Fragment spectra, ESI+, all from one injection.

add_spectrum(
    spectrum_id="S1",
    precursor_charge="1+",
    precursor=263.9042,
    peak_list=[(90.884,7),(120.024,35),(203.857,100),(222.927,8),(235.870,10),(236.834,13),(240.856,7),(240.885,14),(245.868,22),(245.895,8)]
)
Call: Reads as inorganic or metal-containing ion. Elutes at 15.8 min.

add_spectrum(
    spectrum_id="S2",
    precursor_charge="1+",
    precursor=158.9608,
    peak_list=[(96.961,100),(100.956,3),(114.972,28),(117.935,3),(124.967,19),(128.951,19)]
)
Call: Reads as inorganic or metal-containing ion. Elutes at 15.9 min.

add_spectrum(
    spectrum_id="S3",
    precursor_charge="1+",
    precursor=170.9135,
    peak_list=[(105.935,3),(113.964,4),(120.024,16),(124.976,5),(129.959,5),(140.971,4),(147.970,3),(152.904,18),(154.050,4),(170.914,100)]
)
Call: Reads as inorganic or metal-containing ion. Elutes at 16.0 min.

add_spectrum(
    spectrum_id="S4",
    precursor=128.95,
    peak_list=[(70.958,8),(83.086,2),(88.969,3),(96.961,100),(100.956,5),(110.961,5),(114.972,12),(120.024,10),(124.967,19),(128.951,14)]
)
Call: Reads as inorganic or metal-containing ion. Elutes at 16.1 min.

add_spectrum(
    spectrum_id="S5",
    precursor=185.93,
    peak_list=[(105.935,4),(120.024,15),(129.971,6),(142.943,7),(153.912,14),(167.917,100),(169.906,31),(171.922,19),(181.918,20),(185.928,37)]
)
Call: Reads as inorganic or metal-containing ion. Elutes at 16.1 min.

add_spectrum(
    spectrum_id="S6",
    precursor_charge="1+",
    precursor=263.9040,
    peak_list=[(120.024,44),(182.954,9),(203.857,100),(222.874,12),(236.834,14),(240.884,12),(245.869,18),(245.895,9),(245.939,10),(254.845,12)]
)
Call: Reads as inorganic or metal-containing ion. Elutes at 16.4 min.

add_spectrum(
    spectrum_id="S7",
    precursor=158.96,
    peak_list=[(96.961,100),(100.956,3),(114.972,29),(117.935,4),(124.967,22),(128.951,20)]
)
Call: Reads as inorganic or metal-containing ion. Elutes at 16.4 min.

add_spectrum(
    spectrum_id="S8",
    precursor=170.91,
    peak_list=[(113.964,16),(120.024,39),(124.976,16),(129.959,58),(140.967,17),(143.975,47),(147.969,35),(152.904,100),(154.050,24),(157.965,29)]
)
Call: Reads as inorganic or metal-containing ion. Elutes at 16.5 min.

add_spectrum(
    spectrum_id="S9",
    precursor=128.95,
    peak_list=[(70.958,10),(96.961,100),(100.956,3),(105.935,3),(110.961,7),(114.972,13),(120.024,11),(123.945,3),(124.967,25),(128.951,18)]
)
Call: Reads as inorganic or metal-containing ion. Elutes at 16.6 min.

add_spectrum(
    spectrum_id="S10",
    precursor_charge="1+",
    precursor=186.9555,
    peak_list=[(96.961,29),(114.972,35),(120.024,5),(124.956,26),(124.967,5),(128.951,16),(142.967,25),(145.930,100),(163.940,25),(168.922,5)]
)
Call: Reads as inorganic or metal-containing ion. Elutes at 16.6 min.

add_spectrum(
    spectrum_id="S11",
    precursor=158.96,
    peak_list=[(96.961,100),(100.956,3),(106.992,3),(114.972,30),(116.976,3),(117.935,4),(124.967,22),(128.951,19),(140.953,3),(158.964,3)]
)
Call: Reads as inorganic or metal-containing ion. Elutes at 16.9 min.

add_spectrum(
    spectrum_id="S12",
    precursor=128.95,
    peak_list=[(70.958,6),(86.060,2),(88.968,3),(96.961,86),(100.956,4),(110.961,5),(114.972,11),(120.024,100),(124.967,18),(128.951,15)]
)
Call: Reads as inorganic or metal-containing ion. Elutes at 17.2 min.

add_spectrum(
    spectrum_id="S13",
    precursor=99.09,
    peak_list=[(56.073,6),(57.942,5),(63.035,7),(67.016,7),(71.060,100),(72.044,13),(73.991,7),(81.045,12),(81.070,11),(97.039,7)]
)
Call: No annotation. Elutes at 17.4 min.

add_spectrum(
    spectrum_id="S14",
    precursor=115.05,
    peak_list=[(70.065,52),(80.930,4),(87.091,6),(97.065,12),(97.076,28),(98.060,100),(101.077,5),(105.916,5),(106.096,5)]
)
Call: Not annotated. Elutes at 17.5 min.

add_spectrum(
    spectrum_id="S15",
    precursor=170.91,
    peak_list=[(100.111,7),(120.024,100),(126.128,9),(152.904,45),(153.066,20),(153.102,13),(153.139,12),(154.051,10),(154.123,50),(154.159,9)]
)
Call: Reads as inorganic or metal-containing ion. A better scan would help confirm this. Elutes at 17.8 min.

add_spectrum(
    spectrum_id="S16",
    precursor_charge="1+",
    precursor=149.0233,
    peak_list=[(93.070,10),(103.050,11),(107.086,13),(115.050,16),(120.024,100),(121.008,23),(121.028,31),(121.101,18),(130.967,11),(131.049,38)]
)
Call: No confident match or formula. Elutes at 18.0 min.

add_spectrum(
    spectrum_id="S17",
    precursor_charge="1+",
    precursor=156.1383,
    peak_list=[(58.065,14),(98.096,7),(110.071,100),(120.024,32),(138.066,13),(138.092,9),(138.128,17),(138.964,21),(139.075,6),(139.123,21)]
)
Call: Unknown. Elutes at 18.2 min.

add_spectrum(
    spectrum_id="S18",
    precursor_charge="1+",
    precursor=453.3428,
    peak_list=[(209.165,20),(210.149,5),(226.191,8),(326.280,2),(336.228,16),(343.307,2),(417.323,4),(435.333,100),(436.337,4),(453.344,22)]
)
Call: Unassigned. Elutes at 18.3 min.

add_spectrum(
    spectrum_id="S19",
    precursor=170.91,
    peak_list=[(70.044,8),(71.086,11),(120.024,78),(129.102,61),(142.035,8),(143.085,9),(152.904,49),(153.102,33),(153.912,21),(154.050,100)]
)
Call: No confident match or formula. Elutes at 18.3 min.

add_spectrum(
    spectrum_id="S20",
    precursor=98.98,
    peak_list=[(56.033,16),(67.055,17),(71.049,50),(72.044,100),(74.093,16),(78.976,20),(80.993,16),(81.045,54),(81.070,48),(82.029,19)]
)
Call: No annotation. Elutes at 18.4 min.

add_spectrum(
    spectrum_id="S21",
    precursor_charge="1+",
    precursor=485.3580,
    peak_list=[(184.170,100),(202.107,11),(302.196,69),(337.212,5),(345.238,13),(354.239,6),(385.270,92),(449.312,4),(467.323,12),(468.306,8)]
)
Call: No confident match or formula. Elutes at 18.6 min.

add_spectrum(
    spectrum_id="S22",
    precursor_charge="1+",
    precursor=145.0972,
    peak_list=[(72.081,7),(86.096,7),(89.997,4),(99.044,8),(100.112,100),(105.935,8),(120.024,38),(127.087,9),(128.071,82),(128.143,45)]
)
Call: No annotation. Elutes at 18.6 min.

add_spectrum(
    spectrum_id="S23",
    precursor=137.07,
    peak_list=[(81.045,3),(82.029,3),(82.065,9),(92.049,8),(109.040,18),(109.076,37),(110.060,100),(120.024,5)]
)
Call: Unassigned. Elutes at 18.7 min.

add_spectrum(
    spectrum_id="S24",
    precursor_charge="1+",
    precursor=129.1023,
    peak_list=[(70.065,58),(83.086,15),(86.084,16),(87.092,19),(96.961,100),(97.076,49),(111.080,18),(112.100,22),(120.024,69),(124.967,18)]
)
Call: Unknown. Elutes at 18.7 min.

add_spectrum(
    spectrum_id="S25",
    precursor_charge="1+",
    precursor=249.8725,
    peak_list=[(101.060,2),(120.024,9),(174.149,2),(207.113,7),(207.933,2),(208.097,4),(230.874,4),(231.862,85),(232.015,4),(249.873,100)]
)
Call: Reads as inorganic or metal-containing ion. Elutes at 18.7 min.

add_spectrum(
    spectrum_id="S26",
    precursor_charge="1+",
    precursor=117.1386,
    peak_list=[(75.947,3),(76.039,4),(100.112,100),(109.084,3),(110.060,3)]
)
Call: No confident match or formula. Elutes at 18.8 min.

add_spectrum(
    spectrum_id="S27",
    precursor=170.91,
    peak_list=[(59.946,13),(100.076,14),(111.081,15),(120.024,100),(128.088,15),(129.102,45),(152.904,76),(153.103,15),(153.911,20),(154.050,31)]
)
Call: Reads as inorganic or metal-containing ion. A better scan would help confirm this. Elutes at 18.9 min.

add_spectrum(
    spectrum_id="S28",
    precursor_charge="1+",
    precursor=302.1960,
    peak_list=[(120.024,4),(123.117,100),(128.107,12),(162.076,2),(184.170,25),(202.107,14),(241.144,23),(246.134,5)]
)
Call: No annotation. Elutes at 19.1 min.

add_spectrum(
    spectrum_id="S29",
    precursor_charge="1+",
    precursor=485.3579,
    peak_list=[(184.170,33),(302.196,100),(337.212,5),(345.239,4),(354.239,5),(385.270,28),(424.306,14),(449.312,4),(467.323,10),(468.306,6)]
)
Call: Unknown. Elutes at 19.1 min.

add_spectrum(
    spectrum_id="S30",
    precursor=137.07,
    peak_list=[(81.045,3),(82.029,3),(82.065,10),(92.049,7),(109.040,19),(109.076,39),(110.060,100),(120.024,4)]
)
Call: No annotation. Elutes at 19.2 min.

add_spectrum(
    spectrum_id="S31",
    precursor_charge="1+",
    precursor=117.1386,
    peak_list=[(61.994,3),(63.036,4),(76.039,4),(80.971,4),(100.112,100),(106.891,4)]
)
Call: No confident match or formula. Elutes at 19.4 min.

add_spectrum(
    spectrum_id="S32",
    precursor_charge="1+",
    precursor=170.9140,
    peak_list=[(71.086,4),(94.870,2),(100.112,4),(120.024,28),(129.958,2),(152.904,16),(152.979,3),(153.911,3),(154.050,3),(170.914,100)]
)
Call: Unassigned. Elutes at 19.5 min.

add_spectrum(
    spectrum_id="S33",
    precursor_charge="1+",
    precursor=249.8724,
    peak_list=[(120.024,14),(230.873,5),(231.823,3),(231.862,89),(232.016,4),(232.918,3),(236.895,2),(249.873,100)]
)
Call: Reads as inorganic or metal-containing ion. Elutes at 19.5 min.

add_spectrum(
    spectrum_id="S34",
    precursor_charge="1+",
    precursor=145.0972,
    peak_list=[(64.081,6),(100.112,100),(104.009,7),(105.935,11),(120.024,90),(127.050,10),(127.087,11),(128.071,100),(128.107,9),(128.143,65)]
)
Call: Unassigned. Elutes at 19.7 min.

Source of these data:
Source given for the study: environmental samples
Instrument: LTQ Orbitrap Velos Pro
Preparation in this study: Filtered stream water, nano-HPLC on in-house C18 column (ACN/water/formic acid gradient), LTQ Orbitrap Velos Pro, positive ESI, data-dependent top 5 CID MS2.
Run details: health: hydraulic fracturing unimpacted; microcosm type: abiotic; time: day 14; material: stream water; treatment: DBNPA biocide; setting: East Elk stream
Project: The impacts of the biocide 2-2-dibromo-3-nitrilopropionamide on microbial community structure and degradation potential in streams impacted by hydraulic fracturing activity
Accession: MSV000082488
